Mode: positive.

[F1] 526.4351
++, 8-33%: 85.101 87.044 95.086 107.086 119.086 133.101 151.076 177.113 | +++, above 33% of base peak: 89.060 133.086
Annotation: Ion C27H60NO8+, likely [M+NH4]+ of C27H56O8; structure open. A better scan would help confirm this. (p = 0.80). RT 418 s.
Chance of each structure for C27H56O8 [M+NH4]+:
  CCCCCCCCCCCCCOCCOCCOCCOCCOCCOCCOCCO: 0.15
  CCCCCCCCCCCC(C)OCCOCCOCCOCCOCCOCCOCCO (in silico): 0.08
  not listed: 0.77
Peak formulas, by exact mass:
  151.076 C9H11O2+
  133.101 C10H13+
  119.086 C9H11+
  107.086 C8H11+
  95.086 C7H11+
  87.044 C4H7O2+
  85.101 C6H13+

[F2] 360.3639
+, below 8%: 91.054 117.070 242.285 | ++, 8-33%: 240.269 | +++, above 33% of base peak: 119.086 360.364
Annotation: [M]+ of C25H46N; a weak lead is (4-ethylphenyl)methyl-dimethyl-tetradecylazanium, CCCCCCCCCCCCCC[N+](C)(C)Cc1ccc(CC)cc1 or something close to it. Likely class: Benzene and substituted derivatives. (p = 0.62). RT 420 s.
Chance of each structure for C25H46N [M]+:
  (4-ethylphenyl)methyl-dimethyl-tetradecylazanium, CCCCCCCCCCCCCC[N+](C)(C)Cc1ccc(CC)cc1: 0.62
  not listed: 0.38
Peak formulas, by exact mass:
  360.364 precursor
  240.269 C16H34N+
  119.086 C9H11+
  91.054 C7H7+

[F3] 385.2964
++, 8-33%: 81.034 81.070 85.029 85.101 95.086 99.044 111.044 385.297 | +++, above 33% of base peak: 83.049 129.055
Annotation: [M+H-H2O]+ of C22H42O6; a weak lead is Span 40, CCCCCCCCCCCCCCCC(=O)OCC(O)C1OCC(O)C1O or something close to it. (p = 0.55). RT 419 s.
Chance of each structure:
  Span 40, CCCCCCCCCCCCCCCC(=O)OCC(O)C1OCC(O)C1O as [M+H-H2O]+: 0.55
  CCCCCCCCCCCCCCCC(=O)OC1COC2C(O)COC12 as [M+H]+: 0.22
  2,3,4,5,6-pentahydroxyhexyl hexadecanoate, CCCCCCCCCCCCCCCC(=O)OCC(O)C(O)C(O)C(O)CO as [M+H-2H2O]+: 0.04
  not listed: 0.19
Peak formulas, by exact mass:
  385.297 precursor
  129.055 C6H9O3+
  111.044 C6H7O2+
  99.044 C5H7O2+
  95.086 C7H11+
  85.101 C6H13+
  85.029 C4H5O2+
  83.049 C5H7O+
  81.070 C6H9+
  81.034 C5H5O+

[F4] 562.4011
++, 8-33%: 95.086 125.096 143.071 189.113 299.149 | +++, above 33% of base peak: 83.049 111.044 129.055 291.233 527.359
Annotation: Low-mass fragments fit 143.071 C7H11O3+, 129.055 C6H9O3+, 111.044 C6H7O2+, 95.086 C7H11+, 83.049 C5H7O+. RT 420 s.

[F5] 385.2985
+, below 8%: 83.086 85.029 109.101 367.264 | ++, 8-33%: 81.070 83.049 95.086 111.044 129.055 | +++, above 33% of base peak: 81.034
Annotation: Low-mass fragments fit 129.055 C6H9O3+, 111.044 C6H7O2+, 109.101 C8H13+, 95.086 C7H11+, 85.029 C4H5O2+, 83.086 C6H11+, 83.049 C5H7O+, 81.070 C6H9+, 81.034 C5H5O+. RT 422 s.

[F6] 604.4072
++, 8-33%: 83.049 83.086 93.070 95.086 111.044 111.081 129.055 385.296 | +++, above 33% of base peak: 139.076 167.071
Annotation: Ion C31H58NO10+, likely [M+NH4]+ of C31H54O10; structure open. A better scan would help confirm this. (p = 0.74). RT 422 s.
Peak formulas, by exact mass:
  385.296 C22H41O5+
  167.071 C9H11O3+
  139.076 C8H11O2+
  129.055 C6H9O3+
  111.081 C7H11O+
  111.044 C6H7O2+
  95.086 C7H11+
  93.070 C7H9+
  83.086 C6H11+
  83.049 C5H7O+

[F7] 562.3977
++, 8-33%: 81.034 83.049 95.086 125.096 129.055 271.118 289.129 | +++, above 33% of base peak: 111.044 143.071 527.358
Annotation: Ion C29H56NO9+, likely [M+NH4]+ of C29H52O9; structure open. (p = 0.82). RT 422 s.
Peak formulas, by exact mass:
  527.358 C29H51O8+ loss of H2O + NH3
  289.129 C13H21O7+
  271.118 C13H19O6+
  143.071 C7H11O3+
  129.055 C6H9O3+
  111.044 C6H7O2+
  95.086 C7H11+
  83.049 C5H7O+
  81.034 C5H5O+

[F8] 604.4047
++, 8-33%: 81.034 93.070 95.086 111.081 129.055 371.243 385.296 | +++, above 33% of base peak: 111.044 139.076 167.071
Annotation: Ion C31H58NO10+, likely [M+NH4]+ of C31H54O10; structure open. A better scan would help confirm this. (p = 0.71). RT 421 s.
Peak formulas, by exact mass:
  385.296 C22H41O5+
  371.243 C20H35O6+
  167.071 C9H11O3+
  139.076 C8H11O2+
  129.055 C6H9O3+
  111.081 C7H11O+
  111.044 C6H7O2+
  95.086 C7H11+
  93.070 C7H9+
  81.034 C5H5O+

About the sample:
Organism listed for the study: Homo sapiens
Acquired on: Q Exactive
Sample: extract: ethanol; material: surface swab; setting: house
Data set: Homechem LCMS data
